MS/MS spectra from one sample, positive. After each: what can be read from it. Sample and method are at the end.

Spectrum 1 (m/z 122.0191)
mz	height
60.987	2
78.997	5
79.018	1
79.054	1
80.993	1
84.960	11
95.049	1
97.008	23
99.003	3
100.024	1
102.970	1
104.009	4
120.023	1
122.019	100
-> Mass differences fit H2O to 104.009. Elutes at 519 s.

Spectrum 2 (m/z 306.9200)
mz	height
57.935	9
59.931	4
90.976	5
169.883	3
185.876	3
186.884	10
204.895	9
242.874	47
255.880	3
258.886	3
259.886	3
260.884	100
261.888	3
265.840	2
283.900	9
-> Reads as inorganic or metal-containing ion. Elutes at 357 s.

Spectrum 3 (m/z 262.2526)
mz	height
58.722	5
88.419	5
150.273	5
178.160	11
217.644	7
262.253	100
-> Composition C18H32N+; not identified further. This scan alone may not settle the call. Elutes at 142 s.

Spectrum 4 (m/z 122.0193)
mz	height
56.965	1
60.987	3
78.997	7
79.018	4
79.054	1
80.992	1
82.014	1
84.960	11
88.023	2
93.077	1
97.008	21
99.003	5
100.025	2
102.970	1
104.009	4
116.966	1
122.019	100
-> Mass differences fit H2O to 104.009. Elutes at 584 s.

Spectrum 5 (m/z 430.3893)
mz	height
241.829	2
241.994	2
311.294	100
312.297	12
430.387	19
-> Ion formula probably C25H52NO4+. Elutes at 354 s.
Annotated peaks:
- m/z 311.294 C20H39O2+ (loss of C5H13NO2)
- m/z 430.387 C25H52NO4+ precursor
Structure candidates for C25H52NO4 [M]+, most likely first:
- 0.27 bis(2-hydroxyethyl)-methyl-(2-octadecanoyloxyethyl)azanium, CCCCCCCCCCCCCCCCCC(=O)OCC[N+](C)(CCO)CCO
- 0.73 something else

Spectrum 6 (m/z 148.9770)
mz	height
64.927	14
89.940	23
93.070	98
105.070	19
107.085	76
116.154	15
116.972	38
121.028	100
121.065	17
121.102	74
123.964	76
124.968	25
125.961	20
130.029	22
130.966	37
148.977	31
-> Ion formula probably C3H4ClFNaO2+. This spectrum alone may not be enough to confirm it. Elutes at 140 s.

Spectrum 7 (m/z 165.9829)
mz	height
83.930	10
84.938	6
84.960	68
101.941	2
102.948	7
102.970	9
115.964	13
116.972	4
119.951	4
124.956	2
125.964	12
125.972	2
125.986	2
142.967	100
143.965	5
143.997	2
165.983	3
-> Reads as inorganic or metal-containing ion. Elutes at 126 s.

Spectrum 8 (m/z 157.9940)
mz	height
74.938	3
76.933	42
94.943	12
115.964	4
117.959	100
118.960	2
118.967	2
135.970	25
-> Reads as inorganic or metal-containing ion. Elutes at 357 s.

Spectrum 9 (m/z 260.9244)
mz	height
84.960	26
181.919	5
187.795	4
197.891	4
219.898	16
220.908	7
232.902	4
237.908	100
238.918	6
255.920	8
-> Reads as inorganic or metal-containing ion. Elutes at 398 s.

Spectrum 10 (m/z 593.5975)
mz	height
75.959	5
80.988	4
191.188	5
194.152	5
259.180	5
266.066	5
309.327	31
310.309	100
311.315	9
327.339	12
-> [M+H]+ of C38H76N2O2; a weak lead is CCCCCCCCCCCCCCCCCC(=O)NCCNC(=O)CCCCCCCCCCCCCCCCC or something close to it. Class: Fatty Acyls. Elutes at 301 s.
Annotated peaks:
- m/z 309.327 C20H41N2+
- m/z 310.309 C20H40NO+
Structure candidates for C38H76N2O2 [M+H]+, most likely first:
- 0.43 CCCCCCCCCCCCCCCCCC(=O)NCCNC(=O)CCCCCCCCCCCCCCCCC
- 0.57 something else

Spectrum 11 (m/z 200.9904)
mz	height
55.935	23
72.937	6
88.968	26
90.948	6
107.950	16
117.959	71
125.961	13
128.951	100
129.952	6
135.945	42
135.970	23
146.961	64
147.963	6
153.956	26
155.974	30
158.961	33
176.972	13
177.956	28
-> Reads as inorganic or metal-containing ion. Elutes at 389 s.

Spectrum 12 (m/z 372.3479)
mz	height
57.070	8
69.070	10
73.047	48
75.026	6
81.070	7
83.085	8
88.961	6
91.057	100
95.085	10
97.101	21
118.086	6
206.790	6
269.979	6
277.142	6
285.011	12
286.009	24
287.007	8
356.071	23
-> Ion formula probably C22H46NO3+. Much of the strong signal is not assigned to this ion. Elutes at 154 s.

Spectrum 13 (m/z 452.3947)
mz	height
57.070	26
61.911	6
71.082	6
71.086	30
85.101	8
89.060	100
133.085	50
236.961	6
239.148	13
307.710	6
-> [M+NH4]+ of C24H50O6; a weak lead is CCCCCCCCCCCCCCOCCOCCOCCOCCOCCO or something close to it. Class: Organooxygen compounds. Elutes at 167 s.
Annotated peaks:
- m/z 57.070 C4H9+
- m/z 71.086 C5H11+
- m/z 85.101 C6H13+
- m/z 239.148 C10H23O6+
Structure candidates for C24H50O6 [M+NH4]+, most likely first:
- 0.48 CCCCCCCCCCCCCCOCCOCCOCCOCCOCCO
- 0.52 something else

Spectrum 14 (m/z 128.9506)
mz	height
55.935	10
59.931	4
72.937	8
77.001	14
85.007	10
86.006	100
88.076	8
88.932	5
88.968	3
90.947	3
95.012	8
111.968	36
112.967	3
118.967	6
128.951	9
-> Reads as inorganic or metal-containing ion. This scan alone may not settle the call. Elutes at 160 s.

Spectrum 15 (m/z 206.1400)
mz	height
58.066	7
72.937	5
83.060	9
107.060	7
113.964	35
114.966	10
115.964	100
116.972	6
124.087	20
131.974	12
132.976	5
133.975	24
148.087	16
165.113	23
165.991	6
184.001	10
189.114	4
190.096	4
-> Composition C10H16N5+; not identified further. This ion alone may not settle the call. Much of the strong signal is not assigned to this ion. Elutes at 351 s.

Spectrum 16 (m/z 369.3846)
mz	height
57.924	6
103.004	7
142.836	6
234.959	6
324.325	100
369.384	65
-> C23H49N2O+; most likely C23H48N2O as [M+H]+. No structure assigned. Elutes at 356 s.
Annotated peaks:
- m/z 324.325 C21H42NO+ (loss of C2H7N)
- m/z 369.384 C23H49N2O+ precursor
Structure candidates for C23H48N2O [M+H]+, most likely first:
- 0.30 Stearamidopropyl dimethylamine, CCCCCCCCCCCCCCCCCC(=O)NCCCN(C)C
- 0.30 N-[3-(dimethylamino)propyl]-16-methylheptadecanamide, CC(C)CCCCCCCCCCCCCCC(=O)NCCCN(C)C
- 0.09 N-[1-(dimethylamino)propan-2-yl]octadecanamide, CCCCCCCCCCCCCCCCCC(=O)NC(C)CN(C)C
- 0.31 something else

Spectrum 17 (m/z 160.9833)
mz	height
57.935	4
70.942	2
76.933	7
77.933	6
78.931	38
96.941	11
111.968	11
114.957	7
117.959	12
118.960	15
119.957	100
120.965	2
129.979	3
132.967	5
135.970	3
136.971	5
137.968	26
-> Reads as inorganic or metal-containing ion. Elutes at 358 s.

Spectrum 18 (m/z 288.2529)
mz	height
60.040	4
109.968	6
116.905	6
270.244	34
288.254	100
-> C16H34NO3+; most likely C16H33NO3 as [M+H]+. No structure assigned. Elutes at 125 s.
Annotated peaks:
- m/z 270.244 C16H32NO2+ (loss of H2O)
- m/z 288.254 C16H34NO3+ precursor
Structure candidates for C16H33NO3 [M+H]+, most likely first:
- 0.05 2-(hydroxymethyl)-5-undecylpyrrolidine-3,4-diol, CCCCCCCCCCCC1NC(CO)C(O)C1O
- 0.04 3-hydroxy-N-(2-hydroxyethyl)tetradecanamide, CCCCCCCCCCCC(O)CC(=O)NCCO (in silico)
- 0.03 6-decyl-2-(hydroxymethyl)piperidine-3,4-diol, CCCCCCCCCCC1CC(O)C(O)C(CO)N1
- 0.88 something else

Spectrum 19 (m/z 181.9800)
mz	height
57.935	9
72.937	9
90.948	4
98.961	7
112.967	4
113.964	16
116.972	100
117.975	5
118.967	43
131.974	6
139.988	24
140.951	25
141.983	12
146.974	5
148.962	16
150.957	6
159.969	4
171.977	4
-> Reads as inorganic or metal-containing ion. Elutes at 390 s.

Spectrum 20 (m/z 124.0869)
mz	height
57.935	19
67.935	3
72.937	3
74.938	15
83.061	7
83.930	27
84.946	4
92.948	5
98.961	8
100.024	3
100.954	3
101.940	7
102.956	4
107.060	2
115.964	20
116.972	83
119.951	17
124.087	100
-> Reads as inorganic or metal-containing ion. Elutes at 360 s.

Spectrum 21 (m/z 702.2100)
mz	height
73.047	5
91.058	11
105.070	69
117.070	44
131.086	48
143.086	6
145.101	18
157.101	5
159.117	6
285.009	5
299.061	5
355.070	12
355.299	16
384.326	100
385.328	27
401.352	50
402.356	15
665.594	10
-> Reads as siloxane background ion. This scan alone may not settle the call. Elutes at 178 s.

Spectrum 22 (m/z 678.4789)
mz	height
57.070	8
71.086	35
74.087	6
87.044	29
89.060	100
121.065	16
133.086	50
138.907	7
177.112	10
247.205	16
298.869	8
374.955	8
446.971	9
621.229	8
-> [M+NH4]+ of C35H64O11; a weak lead is CC(C)CCCCCCc1ccc(OCCOCCOCCOCCOCCOCCOCCOCCOCCOCCO)cc1 or something close to it. Class: Phenol ethers. Elutes at 156 s.
Annotated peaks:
- m/z 57.070 C4H9+
- m/z 71.086 C5H11+
- m/z 87.044 C4H7O2+
- m/z 89.060 C4H9O2+
- m/z 121.065 C8H9O+
- m/z 133.086 C6H13O3+
- m/z 177.112 C8H17O4+
- m/z 247.205 C17H27O+
Structure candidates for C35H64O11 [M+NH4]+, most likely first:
- 0.29 CCCCCCCCCc1ccc(OCCOCCOCCOCCOCCOCCOCCOCCOCCOCCO)cc1
- 0.14 CCCCCCC(C)(C)c1ccc(OCCOCCOCCOCCOCCOCCOCCOCCOCCOCCO)cc1
- 0.06 CC(C)C(C)CC(C)(C)c1ccc(OCCOCCOCCOCCOCCOCCOCCOCCOCCOCCO)cc1
- 0.03 CC(C)CCCCCCc1ccc(OCCOCCOCCOCCOCCOCCOCCOCCOCCOCCO)cc1
- 0.48 something else

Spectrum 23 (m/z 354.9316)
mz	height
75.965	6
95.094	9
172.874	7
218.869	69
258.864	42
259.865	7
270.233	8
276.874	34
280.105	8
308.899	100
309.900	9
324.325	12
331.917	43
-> Reads as inorganic or metal-containing ion. Elutes at 352 s.

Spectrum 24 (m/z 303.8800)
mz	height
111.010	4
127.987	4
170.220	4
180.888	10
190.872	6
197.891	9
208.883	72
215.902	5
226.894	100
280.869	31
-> Reads as inorganic or metal-containing ion. Elutes at 406 s.

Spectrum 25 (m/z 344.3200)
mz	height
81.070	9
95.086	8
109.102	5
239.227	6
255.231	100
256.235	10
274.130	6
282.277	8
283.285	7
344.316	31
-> Not annotated. Elutes at 149 s.

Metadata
Mass spectrometer: Q Exactive
Study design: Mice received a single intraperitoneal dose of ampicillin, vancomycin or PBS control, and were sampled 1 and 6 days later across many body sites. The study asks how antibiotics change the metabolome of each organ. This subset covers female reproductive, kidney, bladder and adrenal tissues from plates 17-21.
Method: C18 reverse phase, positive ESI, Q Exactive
Run type: blank
Dataset: ABX 3D Mouse Plates 17-21
